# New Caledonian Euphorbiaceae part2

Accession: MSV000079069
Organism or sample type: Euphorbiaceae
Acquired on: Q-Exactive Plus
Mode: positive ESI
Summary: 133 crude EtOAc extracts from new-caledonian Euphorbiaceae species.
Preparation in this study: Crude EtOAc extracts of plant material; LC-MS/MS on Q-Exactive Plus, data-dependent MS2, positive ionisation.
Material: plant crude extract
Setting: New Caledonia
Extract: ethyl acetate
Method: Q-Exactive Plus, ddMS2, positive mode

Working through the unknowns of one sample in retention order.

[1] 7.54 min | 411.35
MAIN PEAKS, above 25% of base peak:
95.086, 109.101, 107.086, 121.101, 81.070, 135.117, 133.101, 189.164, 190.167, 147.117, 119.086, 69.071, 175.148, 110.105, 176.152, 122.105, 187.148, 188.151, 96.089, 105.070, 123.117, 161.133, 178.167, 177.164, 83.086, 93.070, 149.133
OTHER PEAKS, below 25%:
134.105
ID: Fragments with one fitting formula: 119.086 C9H11+, 109.101 C8H13+, 107.086 C8H11+, 105.070 C8H9+, 95.086 C7H11+, 93.070 C7H9+, 83.086 C6H11+, 81.070 C6H9+, 69.071 C5H9+. Formula: undetermined. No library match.

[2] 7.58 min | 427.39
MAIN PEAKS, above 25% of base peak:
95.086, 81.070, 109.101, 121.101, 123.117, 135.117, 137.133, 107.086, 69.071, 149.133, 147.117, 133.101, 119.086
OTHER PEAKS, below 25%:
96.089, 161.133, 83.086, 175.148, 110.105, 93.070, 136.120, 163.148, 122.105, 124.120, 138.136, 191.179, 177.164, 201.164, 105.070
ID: Fragments with one fitting formula: 163.148 C12H19+, 137.133 C10H17+, 119.086 C9H11+, 109.101 C8H13+, 107.086 C8H11+, 105.070 C8H9+, 95.086 C7H11+, 93.070 C7H9+, 83.086 C6H11+, 81.070 C6H9+, 69.071 C5H9+. Formula: undetermined. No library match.

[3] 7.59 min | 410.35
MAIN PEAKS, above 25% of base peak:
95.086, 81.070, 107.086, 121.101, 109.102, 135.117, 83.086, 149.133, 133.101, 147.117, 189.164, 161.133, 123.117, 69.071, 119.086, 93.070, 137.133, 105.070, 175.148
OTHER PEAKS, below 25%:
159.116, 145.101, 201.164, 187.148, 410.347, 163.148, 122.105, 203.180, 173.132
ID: The ion is C29H45O+. The selected precursor is its M+1 isotope peak.

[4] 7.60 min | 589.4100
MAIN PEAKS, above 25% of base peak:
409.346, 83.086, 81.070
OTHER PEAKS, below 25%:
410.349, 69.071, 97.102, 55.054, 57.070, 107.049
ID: Fragments with one fitting formula: 97.102 C7H13+, 83.086 C6H11+, 81.070 C6H9+, 69.071 C5H9+. Formula: undetermined. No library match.

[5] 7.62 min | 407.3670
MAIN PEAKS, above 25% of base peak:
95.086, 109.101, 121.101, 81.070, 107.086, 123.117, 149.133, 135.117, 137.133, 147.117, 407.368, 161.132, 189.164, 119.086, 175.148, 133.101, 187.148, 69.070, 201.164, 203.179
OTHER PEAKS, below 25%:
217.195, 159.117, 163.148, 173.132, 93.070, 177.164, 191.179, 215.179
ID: Fragments with one fitting formula: 173.132 C13H17+, 163.148 C12H19+, 137.133 C10H17+, 119.086 C9H11+, 109.101 C8H13+, 107.086 C8H11+, 95.086 C7H11+, 93.070 C7H9+, 81.070 C6H9+, 69.070 C5H9+. Formula: undetermined. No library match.

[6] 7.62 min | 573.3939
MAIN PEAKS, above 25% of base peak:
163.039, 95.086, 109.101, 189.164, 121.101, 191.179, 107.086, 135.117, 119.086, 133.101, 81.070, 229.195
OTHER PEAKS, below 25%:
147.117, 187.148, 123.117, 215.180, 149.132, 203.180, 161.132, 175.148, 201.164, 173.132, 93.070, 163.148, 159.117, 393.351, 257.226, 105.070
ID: Fragments with one fitting formula: 173.132 C13H17+, 163.148 C12H19+, 119.086 C9H11+, 109.101 C8H13+, 107.086 C8H11+, 105.070 C8H9+, 95.086 C7H11+, 93.070 C7H9+, 81.070 C6H9+. Formula: undetermined. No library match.

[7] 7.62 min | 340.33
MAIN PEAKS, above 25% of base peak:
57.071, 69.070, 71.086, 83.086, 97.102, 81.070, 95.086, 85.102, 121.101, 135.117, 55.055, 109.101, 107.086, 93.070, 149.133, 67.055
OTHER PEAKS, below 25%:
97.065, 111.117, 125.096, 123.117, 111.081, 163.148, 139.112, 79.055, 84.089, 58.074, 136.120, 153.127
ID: Best ion formula, uncertain: C22H43O2+. The selected precursor is its M+1 isotope peak.

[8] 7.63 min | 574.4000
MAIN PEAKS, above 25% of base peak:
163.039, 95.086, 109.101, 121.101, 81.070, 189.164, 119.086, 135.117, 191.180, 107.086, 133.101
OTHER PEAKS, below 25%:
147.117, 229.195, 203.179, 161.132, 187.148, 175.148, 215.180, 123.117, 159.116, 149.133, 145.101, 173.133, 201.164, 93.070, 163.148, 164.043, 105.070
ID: Fragments with one fitting formula: 173.133 C13H17+, 163.148 C12H19+, 119.086 C9H11+, 109.101 C8H13+, 107.086 C8H11+, 105.070 C8H9+, 95.086 C7H11+, 93.070 C7H9+, 81.070 C6H9+. Formula: undetermined. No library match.

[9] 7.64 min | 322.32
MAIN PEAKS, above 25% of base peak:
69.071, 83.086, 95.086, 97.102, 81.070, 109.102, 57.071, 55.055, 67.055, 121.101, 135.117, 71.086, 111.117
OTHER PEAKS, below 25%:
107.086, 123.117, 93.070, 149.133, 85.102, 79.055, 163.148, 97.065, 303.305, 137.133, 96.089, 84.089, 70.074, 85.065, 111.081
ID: Fragments with one fitting formula: 163.148 C12H19+, 137.133 C10H17+, 111.117 C8H15+, 111.081 C7H11O+, 109.102 C8H13+, 107.086 C8H11+, 97.102 C7H13+, 97.065 C6H9O+, 95.086 C7H11+, 93.070 C7H9+, 85.102 C6H13+, 85.065 C5H9O+, 83.086 C6H11+, 81.070 C6H9+, 79.055 C6H7+, 71.086 C5H11+, 69.071 C5H9+, 67.055 C5H7+, 57.071 C4H9+, 55.055 C4H7+. Formula: undetermined. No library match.

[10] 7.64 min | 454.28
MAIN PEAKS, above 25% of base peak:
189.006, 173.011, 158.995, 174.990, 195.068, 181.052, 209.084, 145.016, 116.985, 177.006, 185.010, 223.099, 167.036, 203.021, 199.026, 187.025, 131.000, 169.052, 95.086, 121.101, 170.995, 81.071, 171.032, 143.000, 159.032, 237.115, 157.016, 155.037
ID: Fragments with one fitting formula: 95.086 C7H11+, 81.071 C6H9+. Formula: undetermined. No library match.

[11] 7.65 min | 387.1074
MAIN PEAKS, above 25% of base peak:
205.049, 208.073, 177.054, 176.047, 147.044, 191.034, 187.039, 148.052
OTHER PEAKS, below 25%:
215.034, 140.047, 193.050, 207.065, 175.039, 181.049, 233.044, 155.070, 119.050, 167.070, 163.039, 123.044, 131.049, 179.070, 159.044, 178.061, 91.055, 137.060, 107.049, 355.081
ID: Fragments with one fitting formula: 123.044 C7H7O2+, 107.049 C7H7O+, 91.055 C7H7+. Formula: undetermined. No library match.

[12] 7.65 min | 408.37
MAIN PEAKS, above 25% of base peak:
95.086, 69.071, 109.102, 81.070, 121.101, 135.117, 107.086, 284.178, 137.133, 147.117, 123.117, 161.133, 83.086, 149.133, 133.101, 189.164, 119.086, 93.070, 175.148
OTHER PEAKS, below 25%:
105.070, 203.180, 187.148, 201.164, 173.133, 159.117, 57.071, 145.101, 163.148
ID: Best ion formula, uncertain: C30H47+. The selected precursor is its M+1 isotope peak.

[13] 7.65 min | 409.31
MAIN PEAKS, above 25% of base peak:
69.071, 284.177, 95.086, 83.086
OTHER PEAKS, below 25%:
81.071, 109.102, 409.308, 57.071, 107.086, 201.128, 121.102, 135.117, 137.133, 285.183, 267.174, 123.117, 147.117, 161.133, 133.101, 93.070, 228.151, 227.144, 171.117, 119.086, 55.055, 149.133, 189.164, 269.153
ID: Fragments with one fitting formula: 171.117 C13H15+, 137.133 C10H17+, 119.086 C9H11+, 109.102 C8H13+, 107.086 C8H11+, 95.086 C7H11+, 93.070 C7H9+, 83.086 C6H11+, 81.071 C6H9+, 69.071 C5H9+, 57.071 C4H9+. Formula: undetermined. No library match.

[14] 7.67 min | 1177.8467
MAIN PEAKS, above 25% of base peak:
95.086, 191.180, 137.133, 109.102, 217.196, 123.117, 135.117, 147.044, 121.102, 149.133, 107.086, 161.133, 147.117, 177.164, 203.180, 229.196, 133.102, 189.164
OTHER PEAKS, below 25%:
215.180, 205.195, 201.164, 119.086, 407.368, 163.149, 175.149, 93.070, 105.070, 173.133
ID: Fragments with one fitting formula: 173.133 C13H17+, 163.149 C12H19+, 137.133 C10H17+, 119.086 C9H11+, 109.102 C8H13+, 107.086 C8H11+, 105.070 C8H9+, 95.086 C7H11+, 93.070 C7H9+. Formula: undetermined. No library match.

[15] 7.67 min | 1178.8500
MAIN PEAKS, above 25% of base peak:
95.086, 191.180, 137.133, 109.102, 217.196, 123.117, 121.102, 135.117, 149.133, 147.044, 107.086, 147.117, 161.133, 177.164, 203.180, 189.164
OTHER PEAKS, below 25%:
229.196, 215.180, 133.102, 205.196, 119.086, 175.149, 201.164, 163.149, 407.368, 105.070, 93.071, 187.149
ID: Fragments with one fitting formula: 163.149 C12H19+, 137.133 C10H17+, 119.086 C9H11+, 109.102 C8H13+, 107.086 C8H11+, 105.070 C8H9+, 95.086 C7H11+, 93.071 C7H9+. Formula: undetermined. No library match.

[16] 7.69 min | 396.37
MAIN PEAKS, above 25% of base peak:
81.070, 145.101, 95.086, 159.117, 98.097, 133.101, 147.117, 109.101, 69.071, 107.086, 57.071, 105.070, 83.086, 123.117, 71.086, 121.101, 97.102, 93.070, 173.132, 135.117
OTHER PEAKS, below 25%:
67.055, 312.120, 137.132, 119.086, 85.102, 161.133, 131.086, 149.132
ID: Fragments with one fitting formula: 173.132 C13H17+, 137.132 C10H17+, 131.086 C10H11+, 119.086 C9H11+, 109.101 C8H13+, 107.086 C8H11+, 105.070 C8H9+, 98.097 C6H12N+, 97.102 C7H13+, 95.086 C7H11+, 93.070 C7H9+, 85.102 C6H13+, 83.086 C6H11+, 81.070 C6H9+, 71.086 C5H11+, 69.071 C5H9+, 67.055 C5H7+, 57.071 C4H9+. Formula: undetermined. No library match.

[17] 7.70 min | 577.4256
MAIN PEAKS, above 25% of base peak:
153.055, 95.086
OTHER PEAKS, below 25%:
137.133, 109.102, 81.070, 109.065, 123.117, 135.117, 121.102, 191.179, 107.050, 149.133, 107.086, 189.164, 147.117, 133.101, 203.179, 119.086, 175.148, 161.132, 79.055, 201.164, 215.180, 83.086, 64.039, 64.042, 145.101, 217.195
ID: Fragments with one fitting formula: 153.055 C8H9O3+, 137.133 C10H17+, 119.086 C9H11+, 109.102 C8H13+, 109.065 C7H9O+, 107.086 C8H11+, 107.050 C7H7O+, 95.086 C7H11+, 83.086 C6H11+, 81.070 C6H9+, 79.055 C6H7+. Formula: undetermined. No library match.

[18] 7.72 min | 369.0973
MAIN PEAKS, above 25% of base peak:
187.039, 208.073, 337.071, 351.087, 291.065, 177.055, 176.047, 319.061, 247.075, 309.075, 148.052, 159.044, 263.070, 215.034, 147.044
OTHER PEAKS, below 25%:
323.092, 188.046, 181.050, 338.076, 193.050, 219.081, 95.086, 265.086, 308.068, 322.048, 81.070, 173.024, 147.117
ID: Reads as calcium adduct ion (CaC13H26O7Cl+).

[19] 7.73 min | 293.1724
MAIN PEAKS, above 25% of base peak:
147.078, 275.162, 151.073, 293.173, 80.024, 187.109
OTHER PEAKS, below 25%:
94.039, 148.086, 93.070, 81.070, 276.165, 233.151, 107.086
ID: Fragments with one fitting formula: 93.070 C7H9+, 81.070 C6H9+, 80.024 C3H2N3+. Formula: undetermined. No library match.
